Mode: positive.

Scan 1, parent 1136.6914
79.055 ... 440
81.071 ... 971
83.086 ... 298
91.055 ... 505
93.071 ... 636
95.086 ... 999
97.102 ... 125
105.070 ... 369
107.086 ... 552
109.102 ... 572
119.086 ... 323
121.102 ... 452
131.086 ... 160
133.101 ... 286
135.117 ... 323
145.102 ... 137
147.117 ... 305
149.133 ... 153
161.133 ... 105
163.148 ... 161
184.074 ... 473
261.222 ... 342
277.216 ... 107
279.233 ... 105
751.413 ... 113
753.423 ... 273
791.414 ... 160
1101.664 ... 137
Losses from the precursor: H2O + NH3 to 1101.664. Low-mass fragments fit 149.133 C11H17+, 145.102 C11H13+, 135.117 C10H15+, 133.101 C10H13+, 131.086 C10H11+, 121.102 C9H13+, 119.086 C9H11+, 109.102 C8H13+, 107.086 C8H11+, 105.070 C8H9+, 97.102 C7H13+, 95.086 C7H11+, 93.071 C7H9+, 91.055 C7H7+, 83.086 C6H11+, 81.071 C6H9+, 79.055 C6H7+. Retention 756 s.

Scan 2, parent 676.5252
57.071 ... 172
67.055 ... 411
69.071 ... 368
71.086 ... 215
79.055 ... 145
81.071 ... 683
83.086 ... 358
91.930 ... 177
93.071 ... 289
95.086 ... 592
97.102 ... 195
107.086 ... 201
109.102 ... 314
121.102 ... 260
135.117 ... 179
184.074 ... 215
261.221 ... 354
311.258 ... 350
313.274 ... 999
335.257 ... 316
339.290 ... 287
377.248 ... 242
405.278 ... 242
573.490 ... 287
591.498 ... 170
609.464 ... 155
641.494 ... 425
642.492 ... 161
Losses from the precursor: H2O + NH3 to 641.494. Ranked ion formulas (unconfirmed): C37H75NO7P+, score 0.59. Top candidate: [M+H]+ of C37H74NO7P. If C37H75NO7P+: peaks explained: 642.492 C36H69NO6P+, 641.494 C37H70O6P+, 609.464 C36H66O5P+, 573.490 C37H65O4+, 405.278 C21H42O5P+, 377.248 C19H38O5P+, 339.290 C21H39O3+, 335.257 C21H35O3+, 313.274 C19H37O3+, 311.258 C19H35O3+, 261.221 C18H29O+, 135.117 C10H15+, 121.102 C9H13+, 109.102 C8H13+, 107.086 C8H11+, 97.102 C7H13+, 95.086 C7H11+, 93.071 C7H9+, 83.086 C6H11+, 81.071 C6H9+, 79.055 C6H7+, 71.086 C5H11+, 69.071 C5H9+, 67.055 C5H7+, 57.071 C4H9+. Retention 763 s.

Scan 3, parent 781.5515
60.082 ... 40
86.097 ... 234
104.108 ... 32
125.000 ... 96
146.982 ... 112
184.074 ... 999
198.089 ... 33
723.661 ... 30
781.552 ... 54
Tentatively the lipid PC 36:5 (C44H78NO8P, [M+H]+). The selected precursor is its M+1 isotope peak. Retention 768 s.

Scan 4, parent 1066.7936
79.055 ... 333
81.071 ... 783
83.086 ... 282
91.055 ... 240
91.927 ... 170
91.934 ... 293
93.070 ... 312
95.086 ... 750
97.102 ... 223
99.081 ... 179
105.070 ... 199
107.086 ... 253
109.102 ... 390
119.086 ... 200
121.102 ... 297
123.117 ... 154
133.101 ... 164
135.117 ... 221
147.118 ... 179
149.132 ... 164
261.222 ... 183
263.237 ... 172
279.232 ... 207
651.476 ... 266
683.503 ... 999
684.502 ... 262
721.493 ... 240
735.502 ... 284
Low-mass fragments fit 147.118 C11H15+, 133.101 C10H13+, 123.117 C9H15+, 121.102 C9H13+, 109.102 C8H13+, 107.086 C8H11+, 105.070 C8H9+, 97.102 C7H13+, 95.086 C7H11+, 93.070 C7H9+, 91.055 C7H7+, 83.086 C6H11+, 81.071 C6H9+, 79.055 C6H7+. Retention 779 s.

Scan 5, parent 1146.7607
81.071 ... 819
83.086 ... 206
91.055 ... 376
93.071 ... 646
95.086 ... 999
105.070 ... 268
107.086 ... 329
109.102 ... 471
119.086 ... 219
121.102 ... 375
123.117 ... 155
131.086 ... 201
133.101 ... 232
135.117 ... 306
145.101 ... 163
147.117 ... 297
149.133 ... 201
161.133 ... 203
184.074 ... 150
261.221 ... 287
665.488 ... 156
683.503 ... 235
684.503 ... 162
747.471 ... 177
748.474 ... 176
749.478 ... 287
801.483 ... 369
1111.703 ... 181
Low-mass fragments fit 149.133 C11H17+, 135.117 C10H15+, 131.086 C10H11+, 123.117 C9H15+, 121.102 C9H13+, 119.086 C9H11+, 109.102 C8H13+, 107.086 C8H11+, 105.070 C8H9+, 95.086 C7H11+, 93.071 C7H9+, 91.055 C7H7+, 83.086 C6H11+, 81.071 C6H9+. Retention 779 s.

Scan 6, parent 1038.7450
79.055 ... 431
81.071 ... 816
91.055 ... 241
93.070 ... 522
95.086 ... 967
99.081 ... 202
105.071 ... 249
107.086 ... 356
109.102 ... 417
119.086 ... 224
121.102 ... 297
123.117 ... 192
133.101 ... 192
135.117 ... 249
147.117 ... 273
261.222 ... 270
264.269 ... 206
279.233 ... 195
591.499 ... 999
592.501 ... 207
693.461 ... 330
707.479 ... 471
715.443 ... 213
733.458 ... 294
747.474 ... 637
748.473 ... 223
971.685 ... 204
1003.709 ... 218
Losses from the precursor: H2O + NH3 to 1003.709. Low-mass fragments fit 147.117 C11H15+, 133.101 C10H13+, 123.117 C9H15+, 121.102 C9H13+, 119.086 C9H11+, 109.102 C8H13+, 107.086 C8H11+, 105.071 C8H9+, 95.086 C7H11+, 93.070 C7H9+, 91.055 C7H7+, 81.071 C6H9+, 79.055 C6H7+. Retention 779 s.

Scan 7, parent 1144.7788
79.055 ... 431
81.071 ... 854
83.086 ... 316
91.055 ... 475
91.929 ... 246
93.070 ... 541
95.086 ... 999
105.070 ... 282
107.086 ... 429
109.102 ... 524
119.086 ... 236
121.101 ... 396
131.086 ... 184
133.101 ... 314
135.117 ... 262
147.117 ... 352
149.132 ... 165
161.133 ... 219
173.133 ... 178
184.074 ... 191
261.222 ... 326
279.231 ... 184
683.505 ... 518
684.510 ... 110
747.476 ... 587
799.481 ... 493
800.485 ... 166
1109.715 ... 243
Low-mass fragments fit 173.133 C13H17+, 161.133 C12H17+, 147.117 C11H15+, 131.086 C10H11+, 119.086 C9H11+, 109.102 C8H13+, 107.086 C8H11+, 105.070 C8H9+, 95.086 C7H11+, 93.070 C7H9+, 91.055 C7H7+, 83.086 C6H11+, 81.071 C6H9+, 79.055 C6H7+. Retention 780 s.

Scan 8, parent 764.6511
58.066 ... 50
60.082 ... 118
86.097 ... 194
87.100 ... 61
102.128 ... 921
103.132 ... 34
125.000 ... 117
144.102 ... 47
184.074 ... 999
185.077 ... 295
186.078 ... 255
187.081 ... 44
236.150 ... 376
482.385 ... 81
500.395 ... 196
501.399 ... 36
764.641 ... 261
Low-mass fragments fit 102.128 C6H16N+, 86.097 C5H12N+, 60.082 C3H10N+. Retention 783 s.

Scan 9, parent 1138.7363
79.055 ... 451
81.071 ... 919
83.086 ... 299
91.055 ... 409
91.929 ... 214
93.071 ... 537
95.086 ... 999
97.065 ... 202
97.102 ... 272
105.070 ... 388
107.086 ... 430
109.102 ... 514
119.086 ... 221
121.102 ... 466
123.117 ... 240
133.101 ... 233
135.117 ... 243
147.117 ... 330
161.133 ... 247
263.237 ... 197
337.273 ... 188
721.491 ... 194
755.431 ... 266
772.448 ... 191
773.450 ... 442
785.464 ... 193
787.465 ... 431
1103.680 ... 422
Low-mass fragments fit 161.133 C12H17+, 147.117 C11H15+, 123.117 C9H15+, 121.102 C9H13+, 119.086 C9H11+, 109.102 C8H13+, 107.086 C8H11+, 105.070 C8H9+, 97.102 C7H13+, 95.086 C7H11+, 93.071 C7H9+, 91.055 C7H7+, 83.086 C6H11+, 81.071 C6H9+, 79.055 C6H7+. Retention 784 s.

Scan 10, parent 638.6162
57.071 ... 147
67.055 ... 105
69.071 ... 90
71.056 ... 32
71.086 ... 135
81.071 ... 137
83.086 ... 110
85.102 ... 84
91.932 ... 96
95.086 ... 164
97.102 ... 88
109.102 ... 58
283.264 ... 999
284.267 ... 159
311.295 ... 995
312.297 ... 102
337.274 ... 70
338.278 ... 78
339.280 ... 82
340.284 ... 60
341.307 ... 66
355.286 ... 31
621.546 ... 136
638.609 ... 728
Low-mass fragments fit 109.102 C8H13+, 97.102 C7H13+, 95.086 C7H11+, 85.102 C6H13+, 83.086 C6H11+, 81.071 C6H9+, 71.086 C5H11+, 69.071 C5H9+, 67.055 C5H7+, 57.071 C4H9+. Retention 786 s.

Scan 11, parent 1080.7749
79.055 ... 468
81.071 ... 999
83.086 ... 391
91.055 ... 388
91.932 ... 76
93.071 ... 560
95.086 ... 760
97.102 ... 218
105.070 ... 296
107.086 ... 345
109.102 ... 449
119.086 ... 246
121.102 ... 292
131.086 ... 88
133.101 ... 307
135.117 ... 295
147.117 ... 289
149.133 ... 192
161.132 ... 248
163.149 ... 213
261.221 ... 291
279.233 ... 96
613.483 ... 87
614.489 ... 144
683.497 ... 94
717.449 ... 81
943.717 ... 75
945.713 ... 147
Low-mass fragments fit 163.149 C12H19+, 131.086 C10H11+, 121.102 C9H13+, 119.086 C9H11+, 109.102 C8H13+, 107.086 C8H11+, 105.070 C8H9+, 97.102 C7H13+, 95.086 C7H11+, 93.071 C7H9+, 91.055 C7H7+, 83.086 C6H11+, 81.071 C6H9+, 79.055 C6H7+. Retention 786 s.

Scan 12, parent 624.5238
57.071 ... 673 <C4H9+>
67.055 ... 261 <C5H7+>
69.071 ... 59 <C5H9+>
79.055 ... 37
81.071 ... 224 <C6H9+>
83.086 ... 51 <C6H11+>
88.113 ... 36
91.928 ... 48
91.935 ... 37
93.070 ... 46 <C7H9+>
95.086 ... 175 <C7H11+>
109.102 ... 243 <C8H13+>
123.117 ... 33
127.112 ... 568 <C8H15O+>
201.149 ... 44 <C11H21O3+>
263.238 ... 45 <C18H31O+>
327.253 ... 930 <C19H35O4+>
328.257 ... 92
463.379 ... 999 <C29H51O4+>
464.382 ... 186
Likely formula C37H66O6 ([M+NH4]+, ion C37H70NO6+). Likely class: Glycerolipids. Retention 789 s.

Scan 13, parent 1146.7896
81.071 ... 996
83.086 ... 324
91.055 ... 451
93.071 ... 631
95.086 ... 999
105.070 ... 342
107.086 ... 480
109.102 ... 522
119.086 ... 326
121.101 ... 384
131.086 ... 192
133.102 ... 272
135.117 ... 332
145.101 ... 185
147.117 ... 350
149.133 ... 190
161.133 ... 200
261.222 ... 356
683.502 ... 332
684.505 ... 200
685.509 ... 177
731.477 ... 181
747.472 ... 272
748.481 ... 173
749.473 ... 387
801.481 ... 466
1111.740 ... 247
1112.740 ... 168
Low-mass fragments fit 161.133 C12H17+, 149.133 C11H17+, 133.102 C10H13+, 131.086 C10H11+, 121.101 C9H13+, 119.086 C9H11+, 109.102 C8H13+, 107.086 C8H11+, 105.070 C8H9+, 95.086 C7H11+, 93.071 C7H9+, 91.055 C7H7+, 83.086 C6H11+, 81.071 C6H9+. Retention 789 s.

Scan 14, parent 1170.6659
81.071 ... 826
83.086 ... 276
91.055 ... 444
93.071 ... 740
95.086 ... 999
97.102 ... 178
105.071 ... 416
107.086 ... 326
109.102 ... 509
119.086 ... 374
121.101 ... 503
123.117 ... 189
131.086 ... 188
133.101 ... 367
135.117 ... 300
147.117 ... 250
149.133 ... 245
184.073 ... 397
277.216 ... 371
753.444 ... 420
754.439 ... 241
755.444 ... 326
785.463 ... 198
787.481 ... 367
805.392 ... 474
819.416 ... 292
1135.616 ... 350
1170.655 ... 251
Low-mass fragments fit 135.117 C10H15+, 133.101 C10H13+, 123.117 C9H15+, 121.101 C9H13+, 119.086 C9H11+, 109.102 C8H13+, 107.086 C8H11+, 105.071 C8H9+, 97.102 C7H13+, 95.086 C7H11+, 93.071 C7H9+, 91.055 C7H7+, 83.086 C6H11+, 81.071 C6H9+. Retention 789 s.

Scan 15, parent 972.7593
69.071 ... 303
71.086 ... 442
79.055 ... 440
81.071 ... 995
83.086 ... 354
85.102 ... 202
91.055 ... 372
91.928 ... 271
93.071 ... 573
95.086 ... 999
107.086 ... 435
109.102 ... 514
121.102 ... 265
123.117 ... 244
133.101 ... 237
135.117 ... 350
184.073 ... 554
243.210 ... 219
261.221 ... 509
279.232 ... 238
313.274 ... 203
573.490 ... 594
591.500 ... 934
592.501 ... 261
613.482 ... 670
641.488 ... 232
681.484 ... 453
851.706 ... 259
Low-mass fragments fit 121.102 C9H13+, 109.102 C8H13+, 107.086 C8H11+, 95.086 C7H11+, 93.071 C7H9+, 91.055 C7H7+, 85.102 C6H13+, 83.086 C6H11+, 81.071 C6H9+, 79.055 C6H7+, 71.086 C5H11+, 69.071 C5H9+. Retention 791 s.

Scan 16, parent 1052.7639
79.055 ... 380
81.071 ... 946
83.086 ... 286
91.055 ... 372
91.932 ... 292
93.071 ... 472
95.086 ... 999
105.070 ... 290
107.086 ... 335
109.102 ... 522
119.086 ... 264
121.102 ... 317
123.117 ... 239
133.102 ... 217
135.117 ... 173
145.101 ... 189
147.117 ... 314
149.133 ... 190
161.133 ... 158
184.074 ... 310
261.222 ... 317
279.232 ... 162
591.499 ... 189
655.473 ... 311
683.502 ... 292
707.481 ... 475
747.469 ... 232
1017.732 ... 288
Losses from the precursor: H2O + NH3 to 1017.732. Low-mass fragments fit 149.133 C11H17+, 147.117 C11H15+, 135.117 C10H15+, 133.102 C10H13+, 123.117 C9H15+, 121.102 C9H13+, 119.086 C9H11+, 109.102 C8H13+, 107.086 C8H11+, 105.070 C8H9+, 95.086 C7H11+, 93.071 C7H9+, 91.055 C7H7+, 83.086 C6H11+, 81.071 C6H9+, 79.055 C6H7+. Retention 797 s.

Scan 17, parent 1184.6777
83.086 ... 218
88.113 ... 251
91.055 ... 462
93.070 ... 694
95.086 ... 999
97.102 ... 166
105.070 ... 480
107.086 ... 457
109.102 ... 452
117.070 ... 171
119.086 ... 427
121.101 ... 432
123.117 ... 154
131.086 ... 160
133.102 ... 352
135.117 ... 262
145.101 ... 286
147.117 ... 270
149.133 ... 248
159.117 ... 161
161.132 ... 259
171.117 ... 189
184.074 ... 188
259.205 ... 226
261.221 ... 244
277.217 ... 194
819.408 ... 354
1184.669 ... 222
Low-mass fragments fit 159.117 C12H15+, 149.133 C11H17+, 135.117 C10H15+, 133.102 C10H13+, 131.086 C10H11+, 123.117 C9H15+, 121.101 C9H13+, 119.086 C9H11+, 117.070 C9H9+, 109.102 C8H13+, 107.086 C8H11+, 105.070 C8H9+, 97.102 C7H13+, 95.086 C7H11+, 93.070 C7H9+, 91.055 C7H7+, 88.113 C5H14N+, 83.086 C6H11+. Retention 797 s.

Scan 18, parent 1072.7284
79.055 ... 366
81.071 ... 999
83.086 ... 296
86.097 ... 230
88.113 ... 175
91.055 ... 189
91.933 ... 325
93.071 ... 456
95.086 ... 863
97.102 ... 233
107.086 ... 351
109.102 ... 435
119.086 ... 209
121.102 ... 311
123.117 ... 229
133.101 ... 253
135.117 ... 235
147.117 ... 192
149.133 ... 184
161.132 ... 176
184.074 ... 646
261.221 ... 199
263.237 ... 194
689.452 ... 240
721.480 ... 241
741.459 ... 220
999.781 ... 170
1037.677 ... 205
Low-mass fragments fit 135.117 C10H15+, 133.101 C10H13+, 121.102 C9H13+, 109.102 C8H13+, 107.086 C8H11+, 97.102 C7H13+, 95.086 C7H11+, 93.071 C7H9+, 91.055 C7H7+, 88.113 C5H14N+, 86.097 C5H12N+, 83.086 C6H11+, 81.071 C6H9+, 79.055 C6H7+. Retention 798 s.

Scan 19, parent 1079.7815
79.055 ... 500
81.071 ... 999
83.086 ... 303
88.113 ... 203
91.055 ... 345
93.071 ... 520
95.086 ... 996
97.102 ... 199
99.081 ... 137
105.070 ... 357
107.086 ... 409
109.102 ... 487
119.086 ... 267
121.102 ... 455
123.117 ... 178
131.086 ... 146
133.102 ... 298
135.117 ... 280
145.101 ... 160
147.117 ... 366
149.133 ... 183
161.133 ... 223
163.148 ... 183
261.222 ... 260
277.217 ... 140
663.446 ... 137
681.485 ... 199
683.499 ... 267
Low-mass fragments fit 161.133 C12H17+, 135.117 C10H15+, 133.102 C10H13+, 131.086 C10H11+, 121.102 C9H13+, 119.086 C9H11+, 109.102 C8H13+, 107.086 C8H11+, 105.070 C8H9+, 97.102 C7H13+, 95.086 C7H11+, 93.071 C7H9+, 91.055 C7H7+, 88.113 C5H14N+, 83.086 C6H11+, 81.071 C6H9+, 79.055 C6H7+. Retention 798 s.

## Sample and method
Sample origin: Homo sapiens
Mass spectrometer: Q-Exactive
Preparation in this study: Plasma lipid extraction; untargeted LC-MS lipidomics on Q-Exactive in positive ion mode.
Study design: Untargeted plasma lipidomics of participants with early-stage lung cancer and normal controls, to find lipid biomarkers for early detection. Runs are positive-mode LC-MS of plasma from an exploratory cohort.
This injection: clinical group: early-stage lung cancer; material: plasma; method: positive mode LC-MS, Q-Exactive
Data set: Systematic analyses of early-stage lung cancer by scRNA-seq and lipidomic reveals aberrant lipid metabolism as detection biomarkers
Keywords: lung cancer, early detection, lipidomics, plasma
